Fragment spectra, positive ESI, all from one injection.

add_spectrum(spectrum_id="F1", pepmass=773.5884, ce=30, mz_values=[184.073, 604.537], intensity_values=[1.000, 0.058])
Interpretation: [M+H]+ of PE 38:2, C43H82NO8P. The selected precursor is its M+1 isotope peak. Confidence 0.90. Retention time: 14.5 min.

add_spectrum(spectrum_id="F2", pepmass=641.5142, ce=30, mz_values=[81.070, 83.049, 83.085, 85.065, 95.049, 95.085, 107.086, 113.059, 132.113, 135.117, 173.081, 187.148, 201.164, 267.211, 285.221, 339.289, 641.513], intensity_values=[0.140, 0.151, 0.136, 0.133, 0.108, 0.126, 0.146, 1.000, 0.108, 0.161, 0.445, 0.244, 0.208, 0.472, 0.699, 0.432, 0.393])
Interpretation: Ion formula probably C41H69O5+. The spectrum may be mixed. Retention time: 14.6 min.
Peaks:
641.513 = C41H69O5+ precursor
339.289 = C21H39O3+
285.221 = C20H29O+
267.211 = C20H27+
201.164 = C15H21+
187.148 = C14H19+
173.081 = C8H13O4+
135.117 = C10H15+
113.059 = C6H9O2+
107.086 = C8H11+
95.085 = C7H11+
95.049 = C6H7O+
85.065 = C5H9O+
83.085 = C6H11+
83.049 = C5H7O+
81.070 = C6H9+

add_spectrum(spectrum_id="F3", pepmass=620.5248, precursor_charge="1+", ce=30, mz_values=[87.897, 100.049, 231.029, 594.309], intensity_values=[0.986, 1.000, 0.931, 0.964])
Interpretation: Composition C38H70NO5+; not identified further. This scan alone may not settle the call. Much of the strong signal is not assigned to this ion. Retention time: 14.6 min.

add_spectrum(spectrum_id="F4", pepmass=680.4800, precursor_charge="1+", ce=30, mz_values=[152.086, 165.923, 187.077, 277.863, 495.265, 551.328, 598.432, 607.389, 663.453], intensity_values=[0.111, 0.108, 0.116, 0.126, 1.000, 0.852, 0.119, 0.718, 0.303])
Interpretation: [M+NH4]+ of C42H63O4P; best candidate, uncertain: Tris(2,4-di-tert-butylphenyl)phosphate, CC(C)(C)c1ccc(OP(=O)(Oc2ccc(C(C)(C)C)cc2C(C)(C)C)Oc2ccc(C(C)(C)C)cc2C(C)(C)C)c(C(C)(C)C)c1. Likely class: Organic phosphoric acids and derivatives. Confidence 0.69. Retention time: 14.6 min.
Peaks:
663.453 = C42H64O4P+ (loss of NH3)
607.389 = C38H56O4P+ (loss of C4H11N)
551.328 = C34H48O4P+
495.265 = C30H40O4P+
Chance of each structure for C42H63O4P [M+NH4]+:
Tris(2,4-di-tert-butylphenyl)phosphate, CC(C)(C)c1ccc(OP(=O)(Oc2ccc(C(C)(C)C)cc2C(C)(C)C)Oc2ccc(C(C)(C)C)cc2C(C)(C)C)c(C(C)(C)C)c1 (0.69)
tris(3,5-ditert-butylphenyl) phosphate, CC(C)(C)c1cc(OP(=O)(Oc2cc(C(C)(C)C)cc(C(C)(C)C)c2)Oc2cc(C(C)(C)C)cc(C(C)(C)C)c2)cc(C(C)(C)C)c1 (0.04)
none of these (0.27)

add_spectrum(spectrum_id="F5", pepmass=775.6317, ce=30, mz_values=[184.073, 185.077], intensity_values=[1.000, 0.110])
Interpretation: Probably SM 38:1;O3, C43H88N2O7P, as [M]+. Confidence 0.85. The spectrum may be mixed. Retention time: 14.6 min.
Peaks:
184.073 = C5H15NO4P+

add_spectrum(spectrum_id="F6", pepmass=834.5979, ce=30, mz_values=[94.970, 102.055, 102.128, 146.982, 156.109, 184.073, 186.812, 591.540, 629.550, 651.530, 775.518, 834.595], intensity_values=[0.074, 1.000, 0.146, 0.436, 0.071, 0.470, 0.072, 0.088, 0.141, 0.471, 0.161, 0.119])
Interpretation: Probably PC 38:3, C46H86NO8P, as [M+Na]+. Another ion of the same compound would help confirm this. Confidence 0.86. The spectrum may be mixed. Retention time: 14.6 min.
Peaks:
834.595 = C46H86NNaO8P+ precursor
629.550 = C41H73O4+
146.982 = C2H5NaO4P+
102.128 = C6H16N+
102.055 = C4H8NO2+

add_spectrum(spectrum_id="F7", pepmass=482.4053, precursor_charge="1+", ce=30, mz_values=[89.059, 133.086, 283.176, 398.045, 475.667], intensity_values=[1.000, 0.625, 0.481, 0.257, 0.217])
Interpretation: Ion C25H56NO7+, likely [M+NH4]+ of C25H52O7; structure open. This scan alone may not settle the call. Confidence 0.87. Retention time: 14.6 min.
Chance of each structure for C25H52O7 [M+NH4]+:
CCCCCCCCCCCCCOCCOCCOCCOCCOCCOCCO (0.25)
CCCCCCCCCCCC(C)OCCOCCOCCOCCOCCOCCO (in silico) (0.05)
none of these (0.70)

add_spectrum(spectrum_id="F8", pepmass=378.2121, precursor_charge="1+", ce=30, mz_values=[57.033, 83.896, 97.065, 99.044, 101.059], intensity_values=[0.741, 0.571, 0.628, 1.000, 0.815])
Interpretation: Ion formula probably C17H32NO8+. Confidence 0.71. Retention time: 14.6 min.
Peaks:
101.059 = C5H9O2+
99.044 = C5H7O2+
97.065 = C6H9O+
57.033 = C3H5O+

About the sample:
Species: Caenorhabditis elegans
Acquired on: Thermo Orbitrap ID-X Tribrid
Medium: NGM plates with OP50, 51 mM NaCl
Time: day 1 adult
Method: positive mode lipidomics, C18
Material: whole worms (day 1 adults)
Genotype: wild type
Sample: sample source: C.Elegans tissue
Study: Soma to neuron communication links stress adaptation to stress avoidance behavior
